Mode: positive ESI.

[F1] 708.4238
116.0697, 9% <C5H10NO2+>
169.1336, 9% <C9H17N2O+>
171.1130, 8% <C8H15N2O2+>
183.1489, 8% <C10H19N2O+>
197.1286, 18% <C10H17N2O2+>
199.1077, 16% <C9H15N2O3+>
211.1439, 8% <C11H19N2O2+>
213.1234, 94% <C10H17N2O3+>
214.1267, 10%
217.1184, 10%
280.1657, 6%
296.1969, 16%
298.1761, 55%
299.1794, 9%
312.1919, 24%
369.2495, 12%
379.2340, 4%
395.2651, 6%
397.2445, 72%
398.2477, 15%
427.2550, 17%
468.3182, 13%
478.3022, 9%
496.3127, 100%
497.3158, 27%
498.3189, 4%
597.3235, 7%
708.4273, 37% <precursor>
-> Likely CC(C)C(NC(=O)C(NC(=O)C1CCCN1C(=O)C(N)C(C)O)C(C)C)C(=O)NC(C(=O)N1CCCC1C(=O)N1CCCC1C(=O)O)C(C)C or a close isomer (C34H57N7O9, [M+H]+). Likely class: Polypeptides. Estimated probability 0.78. RT 283 s.
Candidates for C34H57N7O9 [M+H]+, with the chance of each: CC(C)C(NC(=O)C(NC(=O)C1CCCN1C(=O)C(N)C(C)O)C(C)C)C(=O)NC(C(=O)N1CCCC1C(=O)N1CCCC1C(=O)O)C(C)C: 0.78 | none of these: 0.22

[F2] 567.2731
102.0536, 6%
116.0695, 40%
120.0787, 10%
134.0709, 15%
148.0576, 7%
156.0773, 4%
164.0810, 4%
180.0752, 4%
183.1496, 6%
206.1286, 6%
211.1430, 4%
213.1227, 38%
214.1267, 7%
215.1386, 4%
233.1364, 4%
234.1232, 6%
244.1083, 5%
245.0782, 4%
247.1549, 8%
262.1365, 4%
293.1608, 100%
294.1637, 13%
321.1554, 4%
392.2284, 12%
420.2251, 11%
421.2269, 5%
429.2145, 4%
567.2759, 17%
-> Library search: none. No confident formula. Fragments with one fitting formula: 116.0695 C5H10NO2+, 102.0536 C4H8NO2+. RT 295 s.

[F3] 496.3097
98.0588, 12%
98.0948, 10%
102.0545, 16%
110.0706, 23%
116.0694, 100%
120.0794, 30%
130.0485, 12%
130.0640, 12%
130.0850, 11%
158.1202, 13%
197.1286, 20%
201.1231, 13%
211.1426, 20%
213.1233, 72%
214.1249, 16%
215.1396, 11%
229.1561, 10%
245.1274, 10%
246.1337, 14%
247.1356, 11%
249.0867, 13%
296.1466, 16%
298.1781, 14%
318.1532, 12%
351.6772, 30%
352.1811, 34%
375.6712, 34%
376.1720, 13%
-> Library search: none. No confident formula. Fragments with one fitting formula: 116.0694 C5H10NO2+, 102.0545 C4H8NO2+, 98.0948 C6H12N+. RT 287 s.

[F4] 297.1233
95.0586, 15% <C5H7N2+>
96.0426, 7% <C5H6NO+>
98.0952, 8% <C6H12N+>
103.0516, 6%
104.0512, 40% <C4H10NS+>
110.0702, 100%
111.0730, 9%
115.0539, 8% <C9H7+>
116.0489, 9% <C8H6N+>
116.0690, 34% <C5H10NO2+>
120.0801, 30%
122.0710, 7%
123.0552, 6% <C6H7N2O+>
123.0782, 36% <C8H11O+>
128.0695, 6% <C6H10NO2+>
130.0635, 15% <C9H8N+>
137.0695, 6% <C7H9N2O+>
144.0440, 50% <C9H6NO+>
145.0472, 16%
146.0609, 7%
152.1057, 10% <C9H14NO+>
156.0585, 71%
157.0575, 5%
157.0963, 6% <C7H13N2O2+>
166.0880, 8% <C6H16NO2S+>
170.1179, 13% <C9H16NO2+>
227.1402, 10% <C11H19N2O3+>
255.1354, 8%
-> Tentatively H-Met-Phe-OH, CSCCC(N)C(=O)NC(Cc1ccccc1)C(=O)O or a related isomer (C14H20N2O3S, [M+H]+). A better scan would help confirm this. Estimated probability 0.51. RT 299 s.
Candidates for C14H20N2O3S [M+H]+, with the chance of each: H-Met-Phe-OH, CSCCC(N)C(=O)NC(Cc1ccccc1)C(=O)O: 0.44 | none of these: 0.56

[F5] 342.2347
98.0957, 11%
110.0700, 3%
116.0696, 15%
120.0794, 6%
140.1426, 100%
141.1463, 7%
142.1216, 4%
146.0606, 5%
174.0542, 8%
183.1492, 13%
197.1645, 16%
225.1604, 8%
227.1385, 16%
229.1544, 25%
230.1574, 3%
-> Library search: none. Formula candidates: C17H32N3O4+ (85% of fragment height). Fragments with one fitting formula: 140.1426 C9H18N+, 116.0696 C5H10NO2+, 98.0957 C6H12N+. RT 298 s.

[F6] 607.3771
116.0696, 10% <C5H10NO2+>
169.1333, 24% <C9H17N2O+>
197.1283, 52% <C10H17N2O2+>
198.1311, 5%
213.1231, 100% <C10H17N2O3+>
214.1266, 11%
217.1333, 12% <C13H17N2O+>
245.1281, 14% <C14H17N2O2+>
296.1966, 56%
297.1998, 9%
312.1919, 5%
360.1921, 9% <C19H26N3O4+>
367.2700, 8%
395.2647, 34%
396.2678, 6%
607.3805, 14% <precursor>
-> Tentatively CC(C)C(NC(=O)C1CCCN1)C(=O)NC(C(=O)NC(C(=O)N1CCCC1C(=O)N1CCCC1C(=O)O)C(C)C)C(C)C or a related isomer (C30H50N6O7, [M+H]+). Likely class: Polypeptides. Estimated probability 0.64. RT 278 s.
Candidates for C30H50N6O7 [M+H]+, with the chance of each: CC(C)C(NC(=O)C1CCCN1)C(=O)NC(C(=O)NC(C(=O)N1CCCC1C(=O)N1CCCC1C(=O)O)C(C)C)C(C)C: 0.64 | CC(C)C(N)C(=O)N1CCCC1C(=O)NC(C(=O)NC(C(=O)N1CCCC1C(=O)N1CCCC1C(=O)O)C(C)C)C(C)C (in silico): 0.04 | none of these: 0.32

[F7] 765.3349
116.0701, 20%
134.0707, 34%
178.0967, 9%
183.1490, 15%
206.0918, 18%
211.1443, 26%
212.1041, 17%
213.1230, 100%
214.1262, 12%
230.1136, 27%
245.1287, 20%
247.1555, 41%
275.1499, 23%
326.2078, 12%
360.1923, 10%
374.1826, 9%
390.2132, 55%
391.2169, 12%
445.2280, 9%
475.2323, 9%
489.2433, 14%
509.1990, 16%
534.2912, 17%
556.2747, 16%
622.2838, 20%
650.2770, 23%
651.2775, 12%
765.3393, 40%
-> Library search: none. No confident formula. Fragments with one fitting formula: 116.0701 C5H10NO2+. RT 281 s.

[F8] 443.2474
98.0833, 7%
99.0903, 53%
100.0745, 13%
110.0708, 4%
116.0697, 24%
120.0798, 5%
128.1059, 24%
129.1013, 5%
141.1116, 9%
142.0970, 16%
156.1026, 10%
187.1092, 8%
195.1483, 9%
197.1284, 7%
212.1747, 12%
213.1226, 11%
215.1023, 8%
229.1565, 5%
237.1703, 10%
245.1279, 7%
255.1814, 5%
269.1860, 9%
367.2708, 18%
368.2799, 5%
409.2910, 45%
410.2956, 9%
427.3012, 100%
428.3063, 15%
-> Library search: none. No confident formula. Fragments with one fitting formula: 156.1026 C8H14NO2+, 116.0697 C5H10NO2+, 99.0903 C5H11N2+. RT 292 s.

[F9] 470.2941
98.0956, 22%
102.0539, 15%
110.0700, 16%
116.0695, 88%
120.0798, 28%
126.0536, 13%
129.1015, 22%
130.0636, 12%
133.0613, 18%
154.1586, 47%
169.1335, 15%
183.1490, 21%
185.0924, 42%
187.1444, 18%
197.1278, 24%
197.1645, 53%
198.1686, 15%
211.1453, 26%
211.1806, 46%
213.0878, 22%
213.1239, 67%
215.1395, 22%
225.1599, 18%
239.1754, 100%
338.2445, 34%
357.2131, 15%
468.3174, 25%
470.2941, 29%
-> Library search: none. No confident formula. Fragments with one fitting formula: 154.1586 C10H20N+, 116.0695 C5H10NO2+, 102.0539 C4H8NO2+, 98.0956 C6H12N+. RT 299 s.

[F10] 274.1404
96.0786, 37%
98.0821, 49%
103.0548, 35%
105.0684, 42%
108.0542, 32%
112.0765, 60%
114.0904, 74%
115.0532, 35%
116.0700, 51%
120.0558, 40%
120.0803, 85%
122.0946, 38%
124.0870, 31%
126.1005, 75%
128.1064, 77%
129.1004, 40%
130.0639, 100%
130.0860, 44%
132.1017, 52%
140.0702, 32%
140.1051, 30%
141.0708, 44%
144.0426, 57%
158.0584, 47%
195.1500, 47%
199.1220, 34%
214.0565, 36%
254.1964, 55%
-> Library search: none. No confident formula. Fragments with one fitting formula: 116.0700 C5H10NO2+. RT 282 s.

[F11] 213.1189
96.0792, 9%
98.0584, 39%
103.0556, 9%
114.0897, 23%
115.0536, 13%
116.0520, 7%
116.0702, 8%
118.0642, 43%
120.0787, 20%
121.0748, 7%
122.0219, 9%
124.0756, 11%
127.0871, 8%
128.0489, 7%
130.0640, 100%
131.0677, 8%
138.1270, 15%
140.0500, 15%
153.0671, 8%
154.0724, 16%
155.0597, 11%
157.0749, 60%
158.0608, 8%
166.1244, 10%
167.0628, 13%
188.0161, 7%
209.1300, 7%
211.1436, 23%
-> Composition C5H17N4O5+; not identified further. Possibly formed in the source. Some main peaks are unassigned, so the spectrum may be mixed. RT 282 s.

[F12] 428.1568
99.0904, 28% <C5H11N2+>
100.0742, 8% <C5H10NO+>
116.0696, 90% <C5H10NO2+>
120.0799, 100%
128.1058, 12% <C7H14NO+>
136.0752, 64% <C8H10NO+>
141.1018, 40% <C7H13N2O+>
142.0971, 9% <C6H12N3O+>
169.0975, 49% <C8H13N2O2+>
169.1339, 7% <C9H17N2O+>
170.0603, 8%
182.0492, 66%
183.1488, 10% <C10H19N2O+>
192.1009, 15% <C11H14NO2+>
197.1274, 11% <C10H17N2O2+>
212.1736, 7% <C11H22N3O+>
213.1228, 21% <C10H17N2O3+>
217.1330, 7% <C13H17N2O+>
229.1546, 9%
245.1269, 12% <C14H17N2O2+>
248.0957, 15% <C11H14N5S+>
265.1543, 17%
266.1069, 80%
267.1102, 12%
283.1443, 11%
316.1662, 11% <C14H26N3O3S+>
409.2907, 27%
428.1583, 8% <precursor>
-> Ion C17H26N5O6S+, likely [M+H]+ of C17H25N5O6S; structure open. Estimated probability 0.87. RT 292 s.
Candidates for C17H25N5O6S [M+H]+, with the chance of each: CSc1nc(NCC=C(C)COC2OC(CO)C(O)C(O)C2O)c2[nH]cnc2n1 (in silico): 0.13 | CSc1nc(NCC=C(C)CO)c2ncn(C3OC(CO)C(O)C(O)C3O)c2n1 (in silico): 0.03 | none of these: 0.84

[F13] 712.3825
116.0699, 18% <C5H10NO2+>
169.1334, 12% <C9H17N2O+>
183.1492, 33% <C10H19N2O+>
187.0712, 10%
197.1282, 27% <C10H17N2O2+>
199.1079, 23% <C9H15N2O3+>
211.1441, 36% <C11H19N2O2+>
213.1233, 100% <C10H17N2O3+>
214.1265, 14%
217.1181, 45%
294.1808, 11%
296.1965, 20%
298.1763, 60%
299.1793, 12%
312.1917, 75%
313.1955, 13%
369.2489, 13%
397.2444, 78%
398.2479, 22%
427.2548, 85%
428.2574, 16%
468.3180, 11%
496.3123, 97%
497.3157, 32%
597.3239, 33%
708.4272, 27%
709.4301, 16%
712.3853, 18% <precursor>
-> Ion C32H54N7O11+, likely [M+H]+ of C32H53N7O11; structure open. Estimated probability 0.81. RT 289 s.

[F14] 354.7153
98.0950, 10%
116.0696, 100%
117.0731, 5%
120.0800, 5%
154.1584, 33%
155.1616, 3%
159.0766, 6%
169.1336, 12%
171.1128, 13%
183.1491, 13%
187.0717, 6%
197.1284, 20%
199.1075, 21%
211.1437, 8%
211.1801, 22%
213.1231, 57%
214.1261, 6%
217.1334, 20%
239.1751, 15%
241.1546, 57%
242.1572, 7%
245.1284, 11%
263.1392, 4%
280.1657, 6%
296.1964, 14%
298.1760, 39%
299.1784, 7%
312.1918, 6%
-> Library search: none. No confident formula. Fragments with one fitting formula: 154.1584 C10H20N+, 116.0696 C5H10NO2+, 98.0950 C6H12N+. RT 285 s.

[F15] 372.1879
95.0593, 7% <C5H7N2+>
102.0533, 7% <C4H8NO2+>
104.0515, 10%
105.0687, 8% <C8H9+>
110.0688, 14% <C5H8N3+>
116.0696, 54% <C5H10NO2+>
120.0805, 10%
128.0694, 53% <C6H10NO2+>
129.1012, 8% <C6H13N2O+>
130.0645, 6% <C9H8N+>
132.0801, 100% <C9H10N+>
133.0828, 14%
153.0475, 6%
169.1356, 6%
181.1326, 12% <C10H17N2O+>
192.1020, 10% <C11H14NO2+>
201.1384, 32% <C13H17N2+>
202.1416, 9%
209.1281, 10% <C11H17N2O2+>
211.1071, 12% <C10H15N2O3+>
211.1411, 8% <C11H19N2O2+>
225.0665, 8%
229.1342, 19% <C14H17N2O+>
230.1357, 10%
243.0746, 6% <C13H11N2O3+>
257.1288, 15% <C15H17N2O2+>
257.1483, 7% <C12H21N2O4+>
275.1394, 15% <C15H19N2O3+>
-> Best ion formula, uncertain: C20H26N3O4+. Estimated probability 0.65. RT 296 s.

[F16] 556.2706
110.0697, 1%
116.0697, 6% <C5H10NO2+>
120.0793, 1%
129.1016, 2% <C6H13N2O+>
138.0530, 1%
147.0587, 1%
166.0610, 1%
213.1230, 8%
214.1267, 2%
217.1332, 1% <C13H17N2O+>
229.1167, 1%
229.1547, 1%
235.1059, 4%
245.1272, 2%
249.0854, 1%
251.1384, 1%
263.1385, 1%
295.1254, 2%
316.1621, 3%
344.1600, 2%
348.1889, 1%
362.1673, 5%
425.1892, 1%
441.2081, 1%
443.2247, 1%
459.2215, 20%
460.2238, 4%
556.2739, 100% <precursor>
-> Ion C26H39N5NaO7+, likely [M+Na]+ of C26H39N5O7; structure open. Estimated probability 0.79. RT 280 s.

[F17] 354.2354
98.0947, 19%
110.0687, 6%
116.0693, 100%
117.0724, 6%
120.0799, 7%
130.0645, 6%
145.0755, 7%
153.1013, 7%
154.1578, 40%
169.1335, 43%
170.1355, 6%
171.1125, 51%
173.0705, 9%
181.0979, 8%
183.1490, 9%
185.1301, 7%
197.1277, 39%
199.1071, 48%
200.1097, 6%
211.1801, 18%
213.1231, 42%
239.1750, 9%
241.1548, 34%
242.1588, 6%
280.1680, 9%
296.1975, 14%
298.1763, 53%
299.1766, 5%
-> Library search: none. Formula candidates: C18H32N3O4+ (100% of fragment height). Fragments with one fitting formula: 154.1578 C10H20N+, 116.0693 C5H10NO2+, 98.0947 C6H12N+. RT 291 s.

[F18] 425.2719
99.0906, 23% <C5H11N2+>
102.0528, 7%
110.0696, 8% <C5H8N3+>
116.0694, 66% <C5H10NO2+>
120.0800, 12%
126.0902, 14% <C7H12NO+>
128.1055, 9% <C7H14NO+>
129.1014, 8% <C6H13N2O+>
130.0844, 9% <C6H12NO2+>
142.0965, 9% <C6H12N3O+>
144.0437, 17% <C9H6NO+>
153.1006, 7% <C8H13N2O+>
154.0848, 7% <C8H12NO2+>
155.1532, 10% <C9H19N2+>
169.1334, 11% <C9H17N2O+>
183.1493, 38% <C10H19N2O+>
184.1320, 7% <C10H18NO2+>
197.1281, 14% <C10H17N2O2+>
211.1435, 51% <C11H19N2O2+>
212.1466, 7%
213.1231, 100% <C10H17N2O3+>
214.1265, 12%
215.1378, 10% <C10H19N2O3+>
265.1529, 10% <C14H21N2O3+>
310.2115, 11% <C16H28N3O3+>
367.2708, 7% <C19H35N4O3+>
409.2929, 16%
410.2953, 8%
-> Best ion formula, uncertain: C21H37N4O5+. Estimated probability 0.73. RT 300 s.

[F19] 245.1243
98.0469, 4%
98.0587, 17% <C5H8NO+>
103.0530, 17% <C8H7+>
105.0688, 4%
112.0257, 5%
120.0797, 96%
121.0832, 8%
125.0699, 5% <C6H9N2O+>
126.0774, 4%
131.0484, 4%
137.0703, 4%
148.0749, 5% <C9H10NO+>
153.0652, 15% <C7H9N2O2+>
154.0730, 100%
155.0761, 7%
172.1120, 16% <C12H14N+>
217.1336, 10% <C13H17N2O+>
245.1283, 13% <precursor>
-> Likely cyclo(L-Phe-D-Pro), O=C1NC(Cc2ccccc2)C(=O)N2CCCC12 or a close isomer (C14H16N2O2, [M+H]+). Estimated probability 0.84. RT 278 s.
Candidates for C14H16N2O2 [M+H]+, with the chance of each: cyclo(L-Phe-D-Pro), O=C1NC(Cc2ccccc2)C(=O)N2CCCC12: 0.84 | none of these: 0.16

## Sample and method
Organism or sample type: Photorhabdus or Xenorhabdus
Instrument: impact
Preparation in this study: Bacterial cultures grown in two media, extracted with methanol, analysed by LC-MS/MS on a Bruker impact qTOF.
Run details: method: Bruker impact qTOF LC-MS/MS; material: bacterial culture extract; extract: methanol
Dataset: PhotoXeno Thai screen
